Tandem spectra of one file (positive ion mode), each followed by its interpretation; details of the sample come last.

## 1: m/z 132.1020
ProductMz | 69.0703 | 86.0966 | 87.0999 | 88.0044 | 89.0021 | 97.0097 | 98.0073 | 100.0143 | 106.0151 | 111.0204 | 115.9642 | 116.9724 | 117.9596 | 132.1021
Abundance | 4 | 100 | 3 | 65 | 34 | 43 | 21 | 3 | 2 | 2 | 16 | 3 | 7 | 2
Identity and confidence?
[M+H]+ of C6H13NO2; a weak lead is Leucine, CC(C)CC(N)C(=O)O or something close to it. Some main peaks are unassigned, so the spectrum may be mixed. tR 6.4 min.

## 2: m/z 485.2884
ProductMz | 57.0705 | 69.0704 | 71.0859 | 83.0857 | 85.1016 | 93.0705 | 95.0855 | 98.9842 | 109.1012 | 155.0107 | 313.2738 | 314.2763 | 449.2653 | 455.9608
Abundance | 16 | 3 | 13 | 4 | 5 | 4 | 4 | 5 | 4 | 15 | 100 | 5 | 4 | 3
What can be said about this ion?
Tentatively the lipid LPG 16:0 (C22H45O9P, [M+H]+). (p = 0.66). tR 6.4 min.
Fragment ions: 57.0705: C4H9+; 71.0859: C5H11+; 85.1016: C6H13+; 95.0855: C7H11+; 98.9842: H4O4P+; 155.0107: C3H8O5P+; 313.2738: C19H37O3+

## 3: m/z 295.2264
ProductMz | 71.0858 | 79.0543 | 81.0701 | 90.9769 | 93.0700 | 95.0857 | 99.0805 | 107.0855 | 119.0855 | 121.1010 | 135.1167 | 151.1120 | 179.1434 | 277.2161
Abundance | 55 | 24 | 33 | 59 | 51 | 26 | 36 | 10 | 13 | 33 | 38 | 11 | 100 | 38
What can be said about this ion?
Tentatively the lipid FA 18:3;O (C18H30O3, [M+H]+). (p = 0.51). tR 6.5 min.
Fragment ions: 71.0858: C5H11+; 79.0543: C6H7+; 81.0701: C6H9+; 93.0700: C7H9+; 95.0857: C7H11+; 99.0805: C6H11O+; 107.0855: C8H11+; 119.0855: C9H11+; 121.1010: C9H13+; 135.1167: C10H15+; 151.1120: C10H15O+; 179.1434: C12H19O+; 277.2161: C18H29O2+ (H2O lost)

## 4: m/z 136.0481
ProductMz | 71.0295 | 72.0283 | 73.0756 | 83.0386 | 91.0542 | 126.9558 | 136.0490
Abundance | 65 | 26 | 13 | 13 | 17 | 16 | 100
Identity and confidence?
Tentative composition C4H7N3NaO+. Another ion of the same compound would help confirm this. tR 6.5 min.

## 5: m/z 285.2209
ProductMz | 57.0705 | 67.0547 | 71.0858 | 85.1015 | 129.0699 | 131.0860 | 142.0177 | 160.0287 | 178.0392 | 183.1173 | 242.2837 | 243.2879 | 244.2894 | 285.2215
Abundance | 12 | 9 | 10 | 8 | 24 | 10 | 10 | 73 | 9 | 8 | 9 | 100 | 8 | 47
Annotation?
Ion formula C20H29O+; adduct and structure open. A better scan would help confirm this. Some main peaks are unassigned, so the spectrum may be mixed. tR 6.5 min.

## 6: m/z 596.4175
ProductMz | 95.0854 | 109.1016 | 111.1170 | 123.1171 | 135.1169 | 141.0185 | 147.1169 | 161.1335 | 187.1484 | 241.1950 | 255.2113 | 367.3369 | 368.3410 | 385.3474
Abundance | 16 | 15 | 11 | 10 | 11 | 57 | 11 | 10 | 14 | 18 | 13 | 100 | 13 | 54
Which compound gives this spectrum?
C33H58NO8+; most likely C33H54O8 as [M+NH4]+. No structure assigned. (p = 0.72). tR 6.5 min.
Fragment ions: 95.0854: C7H11+; 109.1016: C8H13+; 111.1170: C8H15+; 123.1171: C9H15+; 135.1169: C10H15+; 141.0185: C6H5O4+; 147.1169: C11H15+; 161.1335: C12H17+; 187.1484: C14H19+; 241.1950: C18H25+; 255.2113: C19H27+; 367.3369: C27H43+; 385.3474: C27H45O+

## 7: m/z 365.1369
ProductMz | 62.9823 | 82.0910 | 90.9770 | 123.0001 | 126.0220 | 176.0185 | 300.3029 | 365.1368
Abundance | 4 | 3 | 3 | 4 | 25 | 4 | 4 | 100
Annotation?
Tentative composition C20H22NaO5+. A better scan would help confirm this. tR 6.5 min.

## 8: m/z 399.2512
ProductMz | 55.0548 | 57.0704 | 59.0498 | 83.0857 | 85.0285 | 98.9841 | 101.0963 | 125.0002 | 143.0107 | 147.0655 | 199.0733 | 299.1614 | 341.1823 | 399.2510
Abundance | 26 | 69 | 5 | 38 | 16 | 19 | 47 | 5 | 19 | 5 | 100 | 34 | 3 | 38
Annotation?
[M+H]+ of C18H39O7P, probably Tri(butoxyethyl)phosphate, CCCCOCCOP(=O)(OCCOCCCC)OCCOCCCC. Likely class: Organic phosphoric acids and derivatives. (p = 0.86). tR 6.5 min.
Structure candidates for C18H39O7P [M+H]+, most likely first: Tri(butoxyethyl)phosphate, CCCCOCCOP(=O)(OCCOCCCC)OCCOCCCC 0.86; something else 0.14
Fragment ions: 55.0548: C4H7+; 57.0704: C4H9+ from *CCCC; 59.0498: C3H7O+; 83.0857: C6H11+; 85.0285: C4H5O2+; 98.9841: H4O4P+; 101.0963: C6H13O+ from *CCOCCCC; 125.0002: C2H6O4P+; 143.0107: C2H8O5P+; 147.0655: C6H11O4+; 199.0733: C6H16O5P+; 299.1614: C12H28O6P+ from *OP(=O)(OCCOCCCC)OCCOCCCC; 399.2510: C18H40O7P+ (precursor)
